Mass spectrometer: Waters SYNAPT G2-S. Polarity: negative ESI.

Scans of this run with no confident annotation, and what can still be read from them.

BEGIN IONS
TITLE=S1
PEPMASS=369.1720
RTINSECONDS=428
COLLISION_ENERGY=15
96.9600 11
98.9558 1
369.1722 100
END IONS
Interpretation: [M-H]- of C19H30O5S, probably epiandrosterone sulfate, CC12CCC3C(CCC4CC(OS(=O)(=O)O)CCC43C)C1CCC2=O. Class: Steroids and steroid derivatives. (p = 0.78).
Peak assignments: 369.1722 C19H29O5S- (precursor) | 96.9600 HO4S- hydrogen sulfate
Chance of each structure for C19H30O5S [M-H]-: 0.78 epiandrosterone sulfate, CC12CCC3C(CCC4CC(OS(=O)(=O)O)CCC43C)C1CCC2=O | 0.05 4-androsten-3beta,17beta-diol 17-sulfate, CC12CCC(O)C=C1CCC1C2CCC2(C)C(OS(=O)(=O)O)CCC12 | 0.17 something else

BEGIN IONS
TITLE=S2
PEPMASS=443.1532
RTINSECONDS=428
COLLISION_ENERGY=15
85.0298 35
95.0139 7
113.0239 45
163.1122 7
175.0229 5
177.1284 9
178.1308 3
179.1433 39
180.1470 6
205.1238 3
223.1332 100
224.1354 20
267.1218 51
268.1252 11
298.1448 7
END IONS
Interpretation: Best ion formula, uncertain: C20H27O11-. This scan alone may not settle the call. (p = 0.76).
Peak assignments: 267.1218 C14H19O5- (loss of C6H8O6) | 223.1332 C13H19O3- | 179.1433 C12H19O- | 177.1284 C12H17O- | 163.1122 C11H15O- | 113.0239 C5H5O3- | 95.0139 C5H3O2- | 85.0298 C4H5O2-

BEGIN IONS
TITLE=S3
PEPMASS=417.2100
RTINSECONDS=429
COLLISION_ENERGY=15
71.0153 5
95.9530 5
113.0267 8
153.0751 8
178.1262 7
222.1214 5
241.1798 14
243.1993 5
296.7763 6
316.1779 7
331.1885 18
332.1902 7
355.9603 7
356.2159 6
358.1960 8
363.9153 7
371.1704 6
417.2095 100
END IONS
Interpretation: Ion formula C20H33O9-; adduct and structure open. This scan alone may not settle the call.

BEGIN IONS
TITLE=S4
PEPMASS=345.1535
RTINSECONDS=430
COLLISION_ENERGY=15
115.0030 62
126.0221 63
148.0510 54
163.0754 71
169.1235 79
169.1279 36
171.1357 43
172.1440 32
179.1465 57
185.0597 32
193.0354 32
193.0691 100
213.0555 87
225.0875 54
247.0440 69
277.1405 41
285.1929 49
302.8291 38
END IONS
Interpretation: Best ion formula, uncertain: C16H25O8-. This scan alone may not settle the call. Much of the strong signal is not assigned to this ion.

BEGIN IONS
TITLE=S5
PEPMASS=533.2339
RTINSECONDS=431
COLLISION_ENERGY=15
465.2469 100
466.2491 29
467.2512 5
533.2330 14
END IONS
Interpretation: Tentatively Androsterone glucuronide, CC12CCC3C(CCC4CC(OC5OC(C(=O)O)C(O)C(O)C5O)CCC43C)C1CCC2=O or a related isomer (C25H38O8, [M-H+HCOONa]-). This ion alone may not settle the call. (p = 0.51)

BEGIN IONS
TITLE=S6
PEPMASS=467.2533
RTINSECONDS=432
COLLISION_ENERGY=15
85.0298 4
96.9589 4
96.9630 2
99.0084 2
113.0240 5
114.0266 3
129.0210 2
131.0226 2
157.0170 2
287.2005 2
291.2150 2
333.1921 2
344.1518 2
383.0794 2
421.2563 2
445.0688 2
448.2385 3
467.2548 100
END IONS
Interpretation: No confident match or formula.

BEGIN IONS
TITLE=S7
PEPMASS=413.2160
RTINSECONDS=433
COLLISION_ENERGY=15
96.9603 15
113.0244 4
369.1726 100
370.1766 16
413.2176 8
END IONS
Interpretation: Best ion formula, uncertain: C21H33O8-. This scan alone may not settle the call. Much of the strong signal is not assigned to this ion.

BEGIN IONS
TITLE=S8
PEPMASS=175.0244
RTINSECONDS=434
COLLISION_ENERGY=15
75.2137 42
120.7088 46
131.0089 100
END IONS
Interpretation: Best ion formula, uncertain: C6H7O6-. Possibly formed in the source. Much of the strong signal is not assigned to this ion.

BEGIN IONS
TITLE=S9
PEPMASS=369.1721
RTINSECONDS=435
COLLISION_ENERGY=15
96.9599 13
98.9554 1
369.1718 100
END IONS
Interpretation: [M-H]- of C19H30O5S, probably epiandrosterone sulfate, CC12CCC3C(CCC4CC(OS(=O)(=O)O)CCC43C)C1CCC2=O. (p = 0.78).
Peak assignments: 369.1718 C19H29O5S- (precursor) | 96.9599 HO4S- hydrogen sulfate
Chance of each structure for C19H30O5S [M-H]-: 0.78 epiandrosterone sulfate, CC12CCC3C(CCC4CC(OS(=O)(=O)O)CCC43C)C1CCC2=O | 0.05 4-androsten-3beta,17beta-diol 17-sulfate, CC12CCC(O)C=C1CCC1C2CCC2(C)C(OS(=O)(=O)O)CCC12 | 0.17 something else

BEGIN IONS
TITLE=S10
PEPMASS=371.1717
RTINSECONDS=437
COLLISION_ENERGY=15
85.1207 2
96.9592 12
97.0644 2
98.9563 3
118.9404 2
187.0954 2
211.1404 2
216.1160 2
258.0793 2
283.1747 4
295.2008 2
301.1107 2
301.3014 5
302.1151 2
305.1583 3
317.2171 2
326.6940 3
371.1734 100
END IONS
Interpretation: Best ion formula, uncertain: C19H29O5S-. What was isolated is the M+2 isotope of that ion.

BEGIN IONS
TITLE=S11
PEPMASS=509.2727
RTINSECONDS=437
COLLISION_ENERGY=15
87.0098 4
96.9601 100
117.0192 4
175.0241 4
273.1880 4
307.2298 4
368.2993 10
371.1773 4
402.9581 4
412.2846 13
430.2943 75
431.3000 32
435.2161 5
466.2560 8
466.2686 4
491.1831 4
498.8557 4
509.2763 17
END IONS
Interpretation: Best ion formula, uncertain: C27H41O9-. This scan alone may not settle the call. Much of the strong signal is not assigned to this ion.

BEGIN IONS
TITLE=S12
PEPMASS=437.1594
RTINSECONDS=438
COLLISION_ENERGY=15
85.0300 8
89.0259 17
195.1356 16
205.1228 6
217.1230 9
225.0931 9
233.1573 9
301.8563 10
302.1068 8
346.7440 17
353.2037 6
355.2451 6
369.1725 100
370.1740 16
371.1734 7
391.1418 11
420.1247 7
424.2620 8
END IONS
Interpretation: Formula candidates: C17H29N2O9S- (67% of fragment height).

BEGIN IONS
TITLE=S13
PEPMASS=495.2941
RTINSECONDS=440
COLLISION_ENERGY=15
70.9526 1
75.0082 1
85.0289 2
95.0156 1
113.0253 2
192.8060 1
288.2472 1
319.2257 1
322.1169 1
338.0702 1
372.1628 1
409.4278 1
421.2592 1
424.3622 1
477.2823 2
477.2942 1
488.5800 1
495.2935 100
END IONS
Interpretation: Best ion formula, uncertain: C27H43O8-. This scan alone may not settle the call.

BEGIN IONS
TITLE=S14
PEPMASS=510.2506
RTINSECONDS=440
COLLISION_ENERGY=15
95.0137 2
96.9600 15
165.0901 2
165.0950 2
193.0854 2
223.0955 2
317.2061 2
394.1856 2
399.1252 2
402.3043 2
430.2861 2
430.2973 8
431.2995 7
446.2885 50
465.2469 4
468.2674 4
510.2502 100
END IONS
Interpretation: [M-H]- of C26H41NO7S; best candidate, uncertain: CC(CCC(=O)NCC(=O)O)C1CCC2C3CC=C4CC(OS(=O)(=O)O)CCC4(C)C3CCC12C. This scan alone may not settle the call. (p = 0.52).
Peak assignments: 510.2502 C26H40NO7S- (precursor) | 446.2885 C26H40NO5- (loss of O2S) | 430.2973 C26H40NO4- (loss of SO3) | 402.3043 C25H40NO3- (loss of CO4S) | 165.0950 C7H17O2S- | 96.9600 HO4S-
Chance of each structure for C26H41NO7S [M-H]-: 0.52 CC(CCC(=O)NCC(=O)O)C1CCC2C3CC=C4CC(OS(=O)(=O)O)CCC4(C)C3CCC12C | 0.48 something else

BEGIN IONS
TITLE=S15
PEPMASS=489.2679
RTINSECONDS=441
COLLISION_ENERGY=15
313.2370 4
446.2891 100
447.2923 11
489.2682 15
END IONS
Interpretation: Ion formula C24H41O10-; adduct and structure open. This scan alone may not settle the call. Much of the strong signal is not assigned to this ion.

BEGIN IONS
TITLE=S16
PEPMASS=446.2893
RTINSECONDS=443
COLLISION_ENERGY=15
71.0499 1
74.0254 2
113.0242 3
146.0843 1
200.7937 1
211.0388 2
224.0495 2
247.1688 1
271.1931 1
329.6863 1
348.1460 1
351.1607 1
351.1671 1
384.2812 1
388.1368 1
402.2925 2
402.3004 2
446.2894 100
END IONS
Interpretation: Ion formula C26H40NO5-; adduct and structure open. This scan alone may not settle the call.

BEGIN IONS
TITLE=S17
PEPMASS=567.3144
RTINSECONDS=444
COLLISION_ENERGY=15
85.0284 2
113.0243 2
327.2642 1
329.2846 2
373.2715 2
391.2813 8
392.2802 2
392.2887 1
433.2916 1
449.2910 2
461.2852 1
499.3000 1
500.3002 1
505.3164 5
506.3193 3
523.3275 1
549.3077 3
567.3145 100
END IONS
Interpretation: C30H47O10-; most likely C30H48O10 as [M-H]-. No structure assigned. This scan alone may not settle the call. (p = 0.71).
Peak assignments: 567.3145 C30H47O10- (precursor) | 549.3077 C30H45O9- (loss of H2O) | 523.3275 C29H47O8- (loss of CO2) | 505.3164 C29H45O7- (loss of CH2O3) | 449.2910 C26H41O6- (loss of C4H6O4) | 329.2846 C23H37O- | 113.0243 C5H5O3- | 85.0284 C4H5O2-
Chance of each structure for C30H48O10 [M-H]-: 0.11 chenodeoxycholoyl-24-O-(beta-glucuronate), CC(CCC(=O)OC1OC(C(=O)O)C(O)C(O)C1O)C1CCC2C3C(O)CC4CC(O)CCC4(C)C3CCC12C | 0.09 hyodeoxycholate 6-O-(beta-glucuronate), CC(CCC(=O)O)C1CCC2C3CC(OC4OC(C(=O)O)C(O)C(O)C4O)C4CC(O)CCC4(C)C3CCC12C | 0.07 deoxycholoyl-24-O-(beta-glucuronate), CC(CCC(=O)OC1OC(C(=O)O)C(O)C(O)C1O)C1CCC2C3CCC4CC(O)CCC4(C)C3CC(O)C12C | 0.04 CC(CCC(=O)O)C1CCC2C3C(O)CC4CC(OC5OC(C(=O)O)C(O)C(O)C5O)CCC4(C)C3CCC12C | 0.04 hyodeoxycholoyl-24-O-(beta-glucuronate), CC(CCC(=O)OC1OC(C(=O)O)C(O)C(O)C1O)C1CCC2C3CC(O)C4CC(O)CCC4(C)C3CCC12C | 0.65 something else

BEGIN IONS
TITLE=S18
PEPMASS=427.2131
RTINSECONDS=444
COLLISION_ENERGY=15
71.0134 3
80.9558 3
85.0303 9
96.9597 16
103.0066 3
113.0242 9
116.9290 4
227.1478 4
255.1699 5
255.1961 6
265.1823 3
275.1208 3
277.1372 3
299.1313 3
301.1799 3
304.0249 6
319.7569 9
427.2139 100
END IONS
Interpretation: No confident match or formula.

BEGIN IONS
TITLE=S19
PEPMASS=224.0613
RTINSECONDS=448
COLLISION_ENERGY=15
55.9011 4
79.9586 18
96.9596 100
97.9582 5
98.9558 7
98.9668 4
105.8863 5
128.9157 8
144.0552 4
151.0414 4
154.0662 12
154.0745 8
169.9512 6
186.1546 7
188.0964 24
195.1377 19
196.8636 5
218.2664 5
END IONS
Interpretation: Likely multiply charged ion. This ion alone may not settle the call. (p = 0.90)

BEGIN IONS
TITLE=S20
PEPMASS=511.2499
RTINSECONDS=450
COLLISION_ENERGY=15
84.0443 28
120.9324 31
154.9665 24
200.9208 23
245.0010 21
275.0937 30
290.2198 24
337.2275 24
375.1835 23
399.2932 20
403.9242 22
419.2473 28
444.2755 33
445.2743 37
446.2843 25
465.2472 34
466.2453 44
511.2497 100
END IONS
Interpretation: Best ion formula, uncertain: C24H40NaO10-. This ion alone may not settle the call.

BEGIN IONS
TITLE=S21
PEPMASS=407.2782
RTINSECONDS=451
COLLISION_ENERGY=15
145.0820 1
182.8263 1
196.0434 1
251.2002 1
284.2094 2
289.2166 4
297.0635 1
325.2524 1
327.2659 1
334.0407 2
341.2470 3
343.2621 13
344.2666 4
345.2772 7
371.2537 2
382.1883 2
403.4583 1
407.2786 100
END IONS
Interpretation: Likely cholic acid, CC(CCC(=O)O)C1CCC2C3C(O)CC4CC(O)CCC4(C)C3CC(O)C12C or a close isomer (C24H40O5, [M-H]-). Class: Steroids and steroid derivatives. (p = 0.90).
Peak assignments: 407.2786 C24H39O5- (precursor) | 345.2772 C23H37O2- (loss of CH2O3) | 343.2621 C23H35O2- (loss of CH2O2 + H2O) | 341.2470 C23H33O2- (loss of CH6O3) | 325.2524 C23H33O- (loss of CH6O4) | 289.2166 C19H29O2- (loss of C5H10O3) | 251.2002 C16H27O2- (loss of C8H12O3)
Chance of each structure for C24H40O5 [M-H]-: 0.20 cholic acid, CC(CCC(=O)O)C1CCC2C3C(O)CC4CC(O)CCC4(C)C3CC(O)C12C | 0.09 CC(CCC(=O)O)C1CCC2C3C(O)CC4CCC(O)CC4(C)C3CC(O)C12C | 0.08 1,3,12-Trihydroxycholan-24-oic acid, CC(CCC(=O)O)C1CCC2C3CCC4CC(O)CC(O)C4(C)C3CC(O)C12C | 0.08 1beta,3alpha,7alpha-Trihydroxy-5beta-cholan-24-oic Acid, CC(CCC(=O)O)C1CCC2C3C(O)CC4CC(O)CC(O)C4(C)C3CCC12C | 0.05 Muricholic acid, CC(CCC(=O)O)C1CCC2C3C(O)C(O)C4CC(O)CCC4(C)C3CCC12C | 0.50 something else

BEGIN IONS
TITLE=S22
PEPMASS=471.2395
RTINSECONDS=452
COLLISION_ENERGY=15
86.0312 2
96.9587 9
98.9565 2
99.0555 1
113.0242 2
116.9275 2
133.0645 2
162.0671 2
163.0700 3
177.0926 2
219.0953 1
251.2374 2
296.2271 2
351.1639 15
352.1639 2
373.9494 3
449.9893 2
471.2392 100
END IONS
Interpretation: Best ion formula, uncertain: C24H39O7S-. This scan alone may not settle the call.

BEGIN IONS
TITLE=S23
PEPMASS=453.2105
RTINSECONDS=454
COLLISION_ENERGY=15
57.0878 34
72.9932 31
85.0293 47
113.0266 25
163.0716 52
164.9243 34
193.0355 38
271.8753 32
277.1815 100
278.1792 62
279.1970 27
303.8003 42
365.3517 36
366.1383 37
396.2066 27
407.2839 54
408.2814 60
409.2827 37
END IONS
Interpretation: Precursor loses C6H8O6 to 277.1815. The spectrum may be mixed.

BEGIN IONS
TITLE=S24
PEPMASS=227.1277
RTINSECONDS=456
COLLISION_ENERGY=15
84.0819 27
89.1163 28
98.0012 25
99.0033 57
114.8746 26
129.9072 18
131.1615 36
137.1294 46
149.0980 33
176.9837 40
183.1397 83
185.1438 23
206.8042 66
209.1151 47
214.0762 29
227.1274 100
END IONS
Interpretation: Best ion formula, uncertain: C12H19O4-. Much of the strong signal is not assigned to this ion.

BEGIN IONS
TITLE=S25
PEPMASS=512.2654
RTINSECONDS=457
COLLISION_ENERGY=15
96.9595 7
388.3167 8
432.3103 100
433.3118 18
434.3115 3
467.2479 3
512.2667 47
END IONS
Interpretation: [M-H]- of C26H43NO7S, probably Sulfoglycolithocholic acid, CC(CCC(=O)NCC(=O)O)C1CCC2C3CCC4CC(OS(=O)(=O)O)CCC4(C)C3CCC12C. Class: Steroids and steroid derivatives. (p = 0.87).
Peak assignments: 512.2667 C26H42NO7S- (precursor) | 432.3103 C26H42NO4- (loss of SO3) | 96.9595 HO4S- hydrogen sulfate
Chance of each structure for C26H43NO7S [M-H]-: 0.87 Sulfoglycolithocholic acid, CC(CCC(=O)NCC(=O)O)C1CCC2C3CCC4CC(OS(=O)(=O)O)CCC4(C)C3CCC12C | 0.13 something else
